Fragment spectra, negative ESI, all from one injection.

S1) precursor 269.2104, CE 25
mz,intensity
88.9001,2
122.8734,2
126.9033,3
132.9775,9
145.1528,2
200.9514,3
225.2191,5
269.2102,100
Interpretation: Tentative composition C16H29O3-. A better scan would help confirm this. tR 16.4 min.

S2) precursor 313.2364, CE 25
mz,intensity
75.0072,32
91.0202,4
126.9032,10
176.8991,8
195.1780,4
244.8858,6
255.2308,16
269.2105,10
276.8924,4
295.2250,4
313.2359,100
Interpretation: Tentative composition C18H33O4-. tR 16.4 min.

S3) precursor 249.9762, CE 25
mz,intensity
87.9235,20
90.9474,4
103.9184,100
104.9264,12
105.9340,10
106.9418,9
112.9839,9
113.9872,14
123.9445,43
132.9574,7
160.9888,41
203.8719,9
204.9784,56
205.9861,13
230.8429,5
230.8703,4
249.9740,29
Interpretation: Reads as inorganic or metal-containing ion. tR 16.4 min.

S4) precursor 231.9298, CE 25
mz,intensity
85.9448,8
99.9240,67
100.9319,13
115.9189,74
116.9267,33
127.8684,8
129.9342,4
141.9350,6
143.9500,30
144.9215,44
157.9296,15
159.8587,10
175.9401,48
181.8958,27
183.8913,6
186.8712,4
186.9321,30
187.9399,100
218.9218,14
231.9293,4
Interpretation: Reads as inorganic or metal-containing ion. tR 16.4 min.

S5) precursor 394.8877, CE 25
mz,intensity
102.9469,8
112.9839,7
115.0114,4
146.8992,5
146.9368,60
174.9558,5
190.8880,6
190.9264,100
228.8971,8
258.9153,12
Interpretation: Reads as inorganic or metal-containing ion. tR 16.4 min.

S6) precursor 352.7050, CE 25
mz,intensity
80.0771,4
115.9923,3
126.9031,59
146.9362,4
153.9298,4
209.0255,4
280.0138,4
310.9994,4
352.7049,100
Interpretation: Reads as inorganic or metal-containing ion. A better scan would help confirm this. tR 16.4 min.

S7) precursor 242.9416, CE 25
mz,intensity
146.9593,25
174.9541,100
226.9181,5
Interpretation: Reads as inorganic or metal-containing ion. A better scan would help confirm this. tR 16.4 min.

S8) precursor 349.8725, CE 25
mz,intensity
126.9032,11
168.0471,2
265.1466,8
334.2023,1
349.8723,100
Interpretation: Reads as inorganic or metal-containing ion. A better scan would help confirm this. tR 16.4 min.

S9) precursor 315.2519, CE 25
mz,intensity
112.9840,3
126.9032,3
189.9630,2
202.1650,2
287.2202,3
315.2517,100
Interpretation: Ion formula C18H35O4-; adduct and structure open. tR 16.4 min.

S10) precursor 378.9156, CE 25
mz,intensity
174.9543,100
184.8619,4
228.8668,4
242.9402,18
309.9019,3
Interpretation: Reads as inorganic or metal-containing ion. A better scan would help confirm this. The spectrum may be mixed. tR 16.4 min.

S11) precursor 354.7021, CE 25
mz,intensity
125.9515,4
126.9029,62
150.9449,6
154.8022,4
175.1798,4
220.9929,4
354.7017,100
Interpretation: Reads as inorganic or metal-containing ion. tR 16.4 min.

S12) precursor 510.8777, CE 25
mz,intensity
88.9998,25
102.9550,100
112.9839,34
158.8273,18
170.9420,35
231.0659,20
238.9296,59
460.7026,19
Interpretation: Reads as inorganic or metal-containing ion. tR 16.4 min.

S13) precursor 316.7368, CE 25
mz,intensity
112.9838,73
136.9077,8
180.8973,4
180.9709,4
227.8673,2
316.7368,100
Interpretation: Reads as inorganic or metal-containing ion. The spectrum may be mixed. tR 16.4 min.

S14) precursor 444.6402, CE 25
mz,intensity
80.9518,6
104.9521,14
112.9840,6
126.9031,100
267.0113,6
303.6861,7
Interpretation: Reads as inorganic or metal-containing ion. A better scan would help confirm this. tR 16.4 min.

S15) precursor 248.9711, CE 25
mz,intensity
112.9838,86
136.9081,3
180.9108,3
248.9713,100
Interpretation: Reads as inorganic or metal-containing ion. A better scan would help confirm this. The spectrum may be mixed. tR 16.5 min.

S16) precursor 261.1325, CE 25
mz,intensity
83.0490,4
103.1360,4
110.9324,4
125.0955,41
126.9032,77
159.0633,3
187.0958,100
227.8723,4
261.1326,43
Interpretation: Tentative composition C12H21O6-. A better scan would help confirm this. tR 16.5 min.

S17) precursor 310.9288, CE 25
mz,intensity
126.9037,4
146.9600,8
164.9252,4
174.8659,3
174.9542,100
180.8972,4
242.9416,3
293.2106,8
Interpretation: Reads as inorganic or metal-containing ion. The spectrum may be mixed. tR 16.5 min.

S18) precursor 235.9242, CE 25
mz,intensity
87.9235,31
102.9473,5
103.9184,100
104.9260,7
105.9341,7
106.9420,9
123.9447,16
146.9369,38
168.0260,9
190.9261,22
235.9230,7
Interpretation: Reads as inorganic or metal-containing ion. tR 16.5 min.

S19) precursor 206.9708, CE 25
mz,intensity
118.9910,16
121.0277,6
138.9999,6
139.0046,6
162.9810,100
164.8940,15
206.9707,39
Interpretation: Reads as inorganic or metal-containing ion. tR 16.5 min.

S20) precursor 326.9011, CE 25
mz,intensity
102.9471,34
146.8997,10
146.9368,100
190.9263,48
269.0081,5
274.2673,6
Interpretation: Reads as inorganic or metal-containing ion. tR 16.5 min.

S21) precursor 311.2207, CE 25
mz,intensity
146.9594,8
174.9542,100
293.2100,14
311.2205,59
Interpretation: Tentative composition C18H31O4-. Much of the strong signal is not assigned to this ion. The spectrum may be mixed. tR 16.5 min.

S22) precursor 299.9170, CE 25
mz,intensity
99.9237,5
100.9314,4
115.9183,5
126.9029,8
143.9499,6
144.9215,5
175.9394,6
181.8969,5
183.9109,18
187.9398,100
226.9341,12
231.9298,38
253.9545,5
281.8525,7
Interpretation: Reads as inorganic or metal-containing ion. tR 16.5 min.

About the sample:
Organism: Mus musculus
Mass spectrometer: Thermo Q Exactive Plus Orbitrap
Time: 16 weeks
Genotype: wild type
Method: negative mode, reversed phase C18
Treatment: high-fat diet
Material: liver
Run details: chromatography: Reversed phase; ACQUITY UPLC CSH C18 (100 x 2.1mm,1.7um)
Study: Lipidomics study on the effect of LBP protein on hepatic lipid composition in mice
